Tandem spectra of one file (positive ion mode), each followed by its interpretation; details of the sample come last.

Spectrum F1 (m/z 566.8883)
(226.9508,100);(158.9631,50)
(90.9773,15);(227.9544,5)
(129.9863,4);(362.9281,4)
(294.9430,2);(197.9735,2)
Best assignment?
Reads as inorganic or metal-containing ion. (p = 0.80). Observed at 11.3 min.

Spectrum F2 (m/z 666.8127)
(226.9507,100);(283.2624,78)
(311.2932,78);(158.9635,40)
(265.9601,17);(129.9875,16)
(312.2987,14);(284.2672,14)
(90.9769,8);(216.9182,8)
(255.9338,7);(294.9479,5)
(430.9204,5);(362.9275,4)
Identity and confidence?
Reads as inorganic or metal-containing ion. (p = 0.80). Observed at 11.2 min.

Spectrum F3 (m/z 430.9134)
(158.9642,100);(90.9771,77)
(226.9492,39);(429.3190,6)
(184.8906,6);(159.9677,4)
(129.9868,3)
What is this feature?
Reads as inorganic or metal-containing ion. (p = 0.80). Observed at 10.4 min.

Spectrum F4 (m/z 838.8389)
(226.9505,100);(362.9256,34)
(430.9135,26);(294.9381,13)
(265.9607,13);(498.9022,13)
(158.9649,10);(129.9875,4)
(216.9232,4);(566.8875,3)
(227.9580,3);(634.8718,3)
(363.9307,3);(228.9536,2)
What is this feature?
Probably not a sample metabolite as such: salt cluster ion, C12H8O20F6Na11+. (p = 0.89). Observed at 11.1 min.

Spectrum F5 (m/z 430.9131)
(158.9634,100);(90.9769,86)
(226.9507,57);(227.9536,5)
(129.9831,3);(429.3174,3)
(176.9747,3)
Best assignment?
Reads as inorganic or metal-containing ion. (p = 0.80). Observed at 10.9 min.

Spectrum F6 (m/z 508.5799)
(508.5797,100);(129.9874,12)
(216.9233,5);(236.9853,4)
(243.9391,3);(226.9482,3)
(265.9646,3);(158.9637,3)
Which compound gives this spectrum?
Reads as inorganic or metal-containing ion. (p = 0.80). Observed at 11.1 min.

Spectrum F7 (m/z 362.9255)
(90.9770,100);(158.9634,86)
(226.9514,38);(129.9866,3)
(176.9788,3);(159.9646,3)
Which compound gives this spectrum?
Probably not a sample metabolite as such: salt cluster ion, C5H5O10Na6+. (p = 0.94). Observed at 11.3 min.

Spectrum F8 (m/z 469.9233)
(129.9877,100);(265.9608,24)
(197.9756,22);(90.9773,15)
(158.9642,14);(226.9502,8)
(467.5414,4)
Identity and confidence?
Reads as inorganic or metal-containing ion. (p = 0.80). Observed at 11.6 min.

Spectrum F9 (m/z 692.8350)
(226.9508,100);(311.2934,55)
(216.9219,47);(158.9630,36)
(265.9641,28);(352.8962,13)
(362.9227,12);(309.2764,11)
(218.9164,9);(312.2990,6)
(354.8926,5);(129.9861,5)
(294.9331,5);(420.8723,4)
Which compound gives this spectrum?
Reads as inorganic or metal-containing ion. (p = 0.80). Observed at 11.4 min.

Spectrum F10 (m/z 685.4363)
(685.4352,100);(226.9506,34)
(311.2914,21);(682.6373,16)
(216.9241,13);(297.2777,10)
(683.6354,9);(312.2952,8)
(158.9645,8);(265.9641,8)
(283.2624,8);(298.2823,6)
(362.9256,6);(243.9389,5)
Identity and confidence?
The ion is C42H63NaO4P+. Another ion of the same compound would help confirm this. Observed at 11.4 min.

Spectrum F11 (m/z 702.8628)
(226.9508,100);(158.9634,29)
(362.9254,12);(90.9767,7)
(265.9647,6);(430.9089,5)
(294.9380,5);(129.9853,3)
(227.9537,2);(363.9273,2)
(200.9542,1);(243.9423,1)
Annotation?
Probably not a sample metabolite as such: salt cluster ion, C7H14O21P2Na9+. A better scan would help confirm this. (p = 0.64). Observed at 10.8 min.

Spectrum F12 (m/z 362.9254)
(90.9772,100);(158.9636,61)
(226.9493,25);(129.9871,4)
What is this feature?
Reads as inorganic or metal-containing ion. (p = 0.80). Observed at 10.8 min.

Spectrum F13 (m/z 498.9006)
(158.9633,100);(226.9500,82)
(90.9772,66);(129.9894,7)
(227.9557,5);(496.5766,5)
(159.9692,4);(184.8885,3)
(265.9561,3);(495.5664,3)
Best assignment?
Probably not a sample metabolite as such: salt cluster ion, C7H3O10F6Na6+. (p = 0.96). Observed at 10.7 min.

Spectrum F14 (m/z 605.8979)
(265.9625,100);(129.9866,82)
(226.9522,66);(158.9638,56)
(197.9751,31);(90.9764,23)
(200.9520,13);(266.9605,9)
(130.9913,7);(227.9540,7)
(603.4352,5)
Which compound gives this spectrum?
Reads as inorganic or metal-containing ion. (p = 0.80). Observed at 11.3 min.

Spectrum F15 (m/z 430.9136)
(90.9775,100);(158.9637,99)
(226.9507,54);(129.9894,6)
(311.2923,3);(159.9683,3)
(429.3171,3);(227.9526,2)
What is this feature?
Reads as inorganic or metal-containing ion. (p = 0.80). Observed at 11.4 min.

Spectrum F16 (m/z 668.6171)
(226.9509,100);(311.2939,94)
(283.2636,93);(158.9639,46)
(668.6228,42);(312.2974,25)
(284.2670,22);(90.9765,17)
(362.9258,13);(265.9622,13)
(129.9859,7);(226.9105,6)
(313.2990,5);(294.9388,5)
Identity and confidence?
Ion formula probably C41H82NO5+. Much of the strong signal is not assigned to this ion. Observed at 11.2 min.

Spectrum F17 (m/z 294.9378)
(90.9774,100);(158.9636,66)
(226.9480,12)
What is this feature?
Reads as inorganic or metal-containing ion. (p = 0.80). Observed at 10.8 min.

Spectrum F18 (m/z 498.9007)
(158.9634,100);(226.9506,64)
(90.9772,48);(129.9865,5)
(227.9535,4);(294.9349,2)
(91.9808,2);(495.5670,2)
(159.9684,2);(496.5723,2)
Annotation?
Probably not a sample metabolite as such: salt cluster ion, C7H3O10F6Na6+. (p = 0.96). Observed at 11.2 min.

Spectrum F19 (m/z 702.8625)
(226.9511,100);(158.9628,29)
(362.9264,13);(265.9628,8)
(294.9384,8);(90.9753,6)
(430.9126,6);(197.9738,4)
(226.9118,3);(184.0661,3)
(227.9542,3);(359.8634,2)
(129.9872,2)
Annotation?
Probably not a sample metabolite as such: salt cluster ion, C7H14O21P2Na9+. A better scan would help confirm this. (p = 0.72). Observed at 10.3 min.

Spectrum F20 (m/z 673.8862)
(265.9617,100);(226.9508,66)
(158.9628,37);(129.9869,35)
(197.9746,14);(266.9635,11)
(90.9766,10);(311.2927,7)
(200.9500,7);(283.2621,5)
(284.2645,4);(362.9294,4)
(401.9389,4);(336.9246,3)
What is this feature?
Reads as inorganic or metal-containing ion. (p = 0.80). Observed at 11.5 min.

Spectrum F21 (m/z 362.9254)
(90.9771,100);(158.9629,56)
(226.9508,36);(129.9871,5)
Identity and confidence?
Reads as inorganic or metal-containing ion. (p = 0.80). Observed at 10.2 min.

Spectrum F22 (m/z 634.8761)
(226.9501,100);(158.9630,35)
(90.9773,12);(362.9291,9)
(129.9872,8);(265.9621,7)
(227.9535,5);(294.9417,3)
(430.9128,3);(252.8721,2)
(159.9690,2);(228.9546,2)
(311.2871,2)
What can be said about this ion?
Reads as inorganic or metal-containing ion. (p = 0.80). Observed at 10.5 min.

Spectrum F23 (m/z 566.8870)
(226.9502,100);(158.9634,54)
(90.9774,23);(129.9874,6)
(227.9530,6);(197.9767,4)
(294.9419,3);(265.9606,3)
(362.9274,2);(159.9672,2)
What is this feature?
Reads as inorganic or metal-containing ion. (p = 0.80). Observed at 10.8 min.

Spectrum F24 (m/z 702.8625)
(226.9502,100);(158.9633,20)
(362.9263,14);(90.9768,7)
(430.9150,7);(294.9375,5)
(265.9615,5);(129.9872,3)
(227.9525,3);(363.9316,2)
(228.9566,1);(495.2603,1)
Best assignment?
Probably not a sample metabolite as such: salt cluster ion, C7H14O21P2Na9+. A better scan would help confirm this. (p = 0.71). Observed at 11.4 min.

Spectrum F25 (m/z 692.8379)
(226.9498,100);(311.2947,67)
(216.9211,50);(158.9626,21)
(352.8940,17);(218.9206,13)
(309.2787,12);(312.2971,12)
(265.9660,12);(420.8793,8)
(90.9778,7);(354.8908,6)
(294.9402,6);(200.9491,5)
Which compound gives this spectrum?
Reads as inorganic or metal-containing ion. (p = 0.80). Observed at 10.7 min.

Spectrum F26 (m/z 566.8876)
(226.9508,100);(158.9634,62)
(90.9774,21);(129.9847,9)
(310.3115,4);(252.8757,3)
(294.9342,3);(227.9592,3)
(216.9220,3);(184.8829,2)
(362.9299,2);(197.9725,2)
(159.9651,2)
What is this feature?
Reads as inorganic or metal-containing ion. (p = 0.80). Observed at 10.3 min.

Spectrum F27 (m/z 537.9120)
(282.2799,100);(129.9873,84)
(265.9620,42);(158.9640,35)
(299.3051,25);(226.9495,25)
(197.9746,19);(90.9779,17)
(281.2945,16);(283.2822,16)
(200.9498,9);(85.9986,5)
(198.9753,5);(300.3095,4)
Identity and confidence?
Reads as inorganic or metal-containing ion. (p = 0.80). Observed at 11.5 min.

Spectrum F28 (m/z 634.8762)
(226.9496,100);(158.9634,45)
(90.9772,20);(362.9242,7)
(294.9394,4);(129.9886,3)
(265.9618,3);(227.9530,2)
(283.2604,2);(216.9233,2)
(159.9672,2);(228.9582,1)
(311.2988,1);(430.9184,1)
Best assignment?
Reads as inorganic or metal-containing ion. (p = 0.80). Observed at 11.1 min.

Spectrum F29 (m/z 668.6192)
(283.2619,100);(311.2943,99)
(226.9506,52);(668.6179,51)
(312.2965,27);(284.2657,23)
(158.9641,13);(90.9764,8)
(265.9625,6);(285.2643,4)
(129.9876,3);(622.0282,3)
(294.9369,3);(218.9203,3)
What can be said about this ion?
Ion formula probably C41H82NO5+. Observed at 10.5 min.
Peak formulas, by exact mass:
- 283.2619 = C18H35O2+
- 311.2943 = C20H39O2+
- 668.6179 = precursor

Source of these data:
MS platform: impact
Run details: blank injection
Run details: method: C18 RP-UHPLC positive maXis Impact
